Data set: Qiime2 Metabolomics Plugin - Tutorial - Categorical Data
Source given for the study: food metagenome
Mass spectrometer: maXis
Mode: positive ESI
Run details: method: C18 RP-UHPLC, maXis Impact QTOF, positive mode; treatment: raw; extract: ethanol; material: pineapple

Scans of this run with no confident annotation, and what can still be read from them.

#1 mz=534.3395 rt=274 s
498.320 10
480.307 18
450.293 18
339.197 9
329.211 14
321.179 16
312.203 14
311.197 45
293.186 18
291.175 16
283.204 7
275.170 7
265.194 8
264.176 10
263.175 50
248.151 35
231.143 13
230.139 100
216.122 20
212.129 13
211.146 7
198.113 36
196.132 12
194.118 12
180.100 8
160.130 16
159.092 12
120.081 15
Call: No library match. Formula: undetermined. Precursor loses 2 H2O to 498.320. Fragments with one fitting formula: 159.092 C10H11N2+, 120.081 C8H10N+.

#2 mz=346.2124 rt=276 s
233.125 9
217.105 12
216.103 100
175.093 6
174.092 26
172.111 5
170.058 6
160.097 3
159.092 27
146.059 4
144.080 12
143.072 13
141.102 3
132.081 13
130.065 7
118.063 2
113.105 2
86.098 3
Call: Assigned ions: 216.103 C13H14NO2+, 174.092 C11H12NO+, 159.092 C10H11N2+, 144.080 C10H10N+, 132.081 C9H10N+, 130.065 C9H8N+. [M+H]+ of C19H27N3O3; a weak lead is CCOC(=O)C(Cc1c[nH]c2ccccc12)NC(=O)C(N)CC(C)C or something close to it.
Possible structures for C19H27N3O3 [M+H]+ (probability): CCOC(=O)C(Cc1c[nH]c2ccccc12)NC(=O)C(N)CC(C)C, p=0.64; CCOC(=O)C(Cc1c[nH]c2ccccc12)NC(=O)C(N)C(C)CC (in silico), p=0.04; none of these, p=0.32

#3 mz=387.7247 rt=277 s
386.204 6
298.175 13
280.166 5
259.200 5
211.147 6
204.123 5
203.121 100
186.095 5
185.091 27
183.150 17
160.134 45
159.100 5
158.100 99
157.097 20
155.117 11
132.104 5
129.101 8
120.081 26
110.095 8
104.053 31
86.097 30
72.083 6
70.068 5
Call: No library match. Formula: undetermined. Fragments with one fitting formula: 157.097 C7H13N2O2+, 120.081 C8H10N+. Commonly read as 120.081 (phenylalanine immonium), though other structures fit.

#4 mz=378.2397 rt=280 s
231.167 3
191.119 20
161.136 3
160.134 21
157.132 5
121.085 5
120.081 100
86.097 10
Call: Peaks explained: 191.119 C11H15N2O+, 120.081 C8H10N+, 86.097 C5H12N+. [M+H]+ of C20H31N3O4; a weak lead is Leu-Phe-Val, CC(C)CC(N)C(=O)NC(Cc1ccccc1)C(=O)NC(C(=O)O)C(C)C or something close to it. Class: Polypeptides.

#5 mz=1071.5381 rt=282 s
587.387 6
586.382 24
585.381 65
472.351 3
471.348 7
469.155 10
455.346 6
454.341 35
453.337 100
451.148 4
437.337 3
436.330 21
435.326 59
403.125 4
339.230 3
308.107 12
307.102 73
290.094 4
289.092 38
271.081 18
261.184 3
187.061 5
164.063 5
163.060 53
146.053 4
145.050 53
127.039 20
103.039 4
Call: Peaks explained: 453.337 C30H45O3+, 307.102 C12H19O9+. Ion formula probably C53H83O22+.

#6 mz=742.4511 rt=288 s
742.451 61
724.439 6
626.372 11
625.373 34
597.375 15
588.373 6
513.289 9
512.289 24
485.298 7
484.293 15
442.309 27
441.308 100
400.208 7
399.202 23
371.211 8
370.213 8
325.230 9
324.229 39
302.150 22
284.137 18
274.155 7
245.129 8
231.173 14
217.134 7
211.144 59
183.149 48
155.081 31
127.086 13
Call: [M+H]+ of C38H59N7O8; a weak lead is CCC(C)C(NC(=O)C(NC(=O)C1CCCN1C(=O)C(Cc1ccccc1)NC(=O)C1CCCN1C(=O)CN)C(C)CC)C(=O)NC(C(=O)O)C(C)C or something close to it.
Possible structures for C38H59N7O8 [M+H]+ (probability): CCC(C)C(NC(=O)C(NC(=O)C1CCCN1C(=O)C(Cc1ccccc1)NC(=O)C1CCCN1C(=O)CN)C(C)CC)C(=O)NC(C(=O)O)C(C)C, p=0.42; CCC(C)C(NC(=O)C1CCCN1C(=O)C(Cc1ccccc1)NC(=O)C1CCCN1C(=O)CN)C(=O)NC(CC(C)C)C(=O)NC(C(=O)O)C(C)C, p=0.12; none of these, p=0.46

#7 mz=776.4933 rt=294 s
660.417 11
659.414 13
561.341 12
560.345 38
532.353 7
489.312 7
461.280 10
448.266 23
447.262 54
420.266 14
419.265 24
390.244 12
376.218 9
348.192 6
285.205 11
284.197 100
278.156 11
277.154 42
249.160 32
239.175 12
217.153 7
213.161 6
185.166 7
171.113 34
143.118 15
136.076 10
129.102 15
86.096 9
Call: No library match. Formula: undetermined. Fragments with one fitting formula: 171.113 C8H15N2O2+, 143.118 C7H15N2O+, 129.102 C6H13N2O+.

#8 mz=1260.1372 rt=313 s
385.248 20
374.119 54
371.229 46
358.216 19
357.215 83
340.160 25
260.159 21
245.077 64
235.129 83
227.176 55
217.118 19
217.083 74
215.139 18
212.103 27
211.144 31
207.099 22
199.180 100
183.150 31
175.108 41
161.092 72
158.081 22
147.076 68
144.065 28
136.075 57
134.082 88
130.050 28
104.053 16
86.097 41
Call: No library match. Formula: undetermined. Fragments with one fitting formula: 161.092 C6H13N2O3+, 147.076 C5H11N2O3+, 134.082 C5H12NO3+.

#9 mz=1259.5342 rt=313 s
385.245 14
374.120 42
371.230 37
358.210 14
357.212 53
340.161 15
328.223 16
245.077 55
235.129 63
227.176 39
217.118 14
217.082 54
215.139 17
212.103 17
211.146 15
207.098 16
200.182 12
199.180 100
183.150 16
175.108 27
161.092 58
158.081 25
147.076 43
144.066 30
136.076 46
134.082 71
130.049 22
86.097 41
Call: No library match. Formula: undetermined. Fragments with one fitting formula: 161.092 C6H13N2O3+, 136.076 C8H10NO+, 134.082 C5H12NO3+. Commonly read as 136.076 (tyrosine immonium), though other structures fit.

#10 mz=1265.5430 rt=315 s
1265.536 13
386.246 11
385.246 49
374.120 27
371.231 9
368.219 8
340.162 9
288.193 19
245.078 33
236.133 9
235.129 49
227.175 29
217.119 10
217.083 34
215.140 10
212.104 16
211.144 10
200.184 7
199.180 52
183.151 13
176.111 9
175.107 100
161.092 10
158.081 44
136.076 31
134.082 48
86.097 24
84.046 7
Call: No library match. Formula: undetermined. Fragments with one fitting formula: 158.081 C7H12NO3+, 136.076 C8H10NO+, 134.082 C5H12NO3+. Commonly read as 136.076 (tyrosine immonium), though other structures fit.

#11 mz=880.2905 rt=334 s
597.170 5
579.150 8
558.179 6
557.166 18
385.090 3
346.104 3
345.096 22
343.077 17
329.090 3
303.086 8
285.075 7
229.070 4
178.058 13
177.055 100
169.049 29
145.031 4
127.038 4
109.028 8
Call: Assigned ions: 345.096 C18H17O7+, 177.055 C10H9O3+, 169.049 C8H9O4+. [M+NH4]+ of C40H46O21; a weak lead is COc1cc(C=CC(=O)OCC2OC(COC(C)=O)(OC3OC(COC(C)=O)C(O)C(OC(C)=O)C3OC(C)=O)C(OC(=O)C=Cc3ccc(O)c(OC)c3)C2O)ccc1O or something close to it.
Possible structures for C40H46O21 [M+NH4]+ (probability): COc1cc(C=CC(=O)OCC2OC(COC(C)=O)(OC3OC(COC(C)=O)C(OC(C)=O)C(O)C3OC(C)=O)C(OC(=O)C=Cc3ccc(O)c(OC)c3)C2O)ccc1O, p=0.30; COc1cc(C=CC(=O)OCC2OC(COC(C)=O)(OC3OC(COC(C)=O)C(O)C(OC(C)=O)C3OC(C)=O)C(OC(=O)C=Cc3ccc(O)c(OC)c3)C2O)ccc1O, p=0.19; COc1cc(C=CC(=O)OCC2OC(COC(C)=O)(OC3OC(COC(C)=O)C(OC(C)=O)C(OC(C)=O)C3O)C(OC(=O)C=Cc3ccc(O)c(OC)c3)C2O)ccc1O, p=0.09; none of these, p=0.42

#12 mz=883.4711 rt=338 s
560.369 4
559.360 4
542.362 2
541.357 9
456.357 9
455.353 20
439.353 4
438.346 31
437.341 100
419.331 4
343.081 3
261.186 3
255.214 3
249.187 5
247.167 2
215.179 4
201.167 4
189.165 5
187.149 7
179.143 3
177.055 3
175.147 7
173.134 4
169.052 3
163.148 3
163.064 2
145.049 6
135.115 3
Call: Ion C45H71O17+, likely [M+H]+ of C45H70O17; structure open.

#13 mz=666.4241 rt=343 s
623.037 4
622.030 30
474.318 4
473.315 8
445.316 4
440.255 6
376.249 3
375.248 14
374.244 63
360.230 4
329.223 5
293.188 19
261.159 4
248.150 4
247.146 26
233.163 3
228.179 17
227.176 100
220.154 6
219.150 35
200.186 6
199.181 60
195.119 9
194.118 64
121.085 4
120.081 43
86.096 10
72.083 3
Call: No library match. Formula: undetermined. Fragments with one fitting formula: 120.081 C8H10N+, 86.096 C5H12N+. Commonly read as 120.081 (phenylalanine immonium), though other structures fit.

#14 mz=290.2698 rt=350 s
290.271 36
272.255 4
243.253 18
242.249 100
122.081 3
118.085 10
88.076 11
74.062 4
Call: Main product ions: 242.249 C15H32NO+, 118.085 C5H12NO2+, 88.076 C4H10NO+. Ion C16H36NO3+, likely [M+H]+ of C16H35NO3; structure open. Class: Organonitrogen compounds.
Possible structures for C16H35NO3 [M+H]+ (probability): N,N-bis(2-hydroxyethyl)dodecan-1-amine oxide, CCCCCCCCCCCC[N+]([O-])(CCO)CCO, p=0.46; none of these, p=0.54

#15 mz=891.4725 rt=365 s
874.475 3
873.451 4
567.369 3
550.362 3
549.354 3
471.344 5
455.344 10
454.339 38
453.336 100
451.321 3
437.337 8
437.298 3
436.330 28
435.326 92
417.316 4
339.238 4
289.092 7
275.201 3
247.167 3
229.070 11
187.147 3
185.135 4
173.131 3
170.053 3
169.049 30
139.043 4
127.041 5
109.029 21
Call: Ion formula probably C47H71O16+.

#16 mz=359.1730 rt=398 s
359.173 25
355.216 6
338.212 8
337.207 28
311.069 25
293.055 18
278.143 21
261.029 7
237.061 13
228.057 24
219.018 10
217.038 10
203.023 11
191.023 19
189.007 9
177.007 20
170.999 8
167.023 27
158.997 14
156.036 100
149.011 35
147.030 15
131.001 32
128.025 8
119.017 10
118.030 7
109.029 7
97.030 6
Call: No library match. Formula: undetermined. Fragments with one fitting formula: 109.029 C6H5O2+.

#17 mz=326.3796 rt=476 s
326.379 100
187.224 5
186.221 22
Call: Didecyl-dimethylammonium, CCCCCCCCCC[N+](C)(C)CCCCCCCCCC or a close isomer (C22H48N, [M]+).
Possible structures for C22H48N [M]+ (probability): Didecyl-dimethylammonium, CCCCCCCCCC[N+](C)(C)CCCCCCCCCC, p=0.96; none of these, p=0.04

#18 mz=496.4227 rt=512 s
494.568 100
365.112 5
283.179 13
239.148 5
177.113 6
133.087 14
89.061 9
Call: Ion formula probably C26H58NO7+. Much of the strong signal is not assigned to this ion.

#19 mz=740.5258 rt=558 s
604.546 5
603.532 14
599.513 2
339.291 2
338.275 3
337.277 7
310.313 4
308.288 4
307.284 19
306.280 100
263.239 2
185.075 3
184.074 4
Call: [M+H]+ of C41H74NO8P; a weak lead is LNAPE 18:2/N-18:2, CCCCCC=CCC=CCCCCCCCC(=O)NCCOP(=O)(O)OCC(O)COC(=O)CCCCCCCC=CCC=CCCCCC or something close to it. Class: Glycerophospholipids.
Possible structures for C41H74NO8P [M+H]+ (probability): LNAPE 18:2/N-18:2, CCCCCC=CCC=CCCCCCCCC(=O)NCCOP(=O)(O)OCC(O)COC(=O)CCCCCCCC=CCC=CCCCCC, p=0.55; none of these, p=0.45
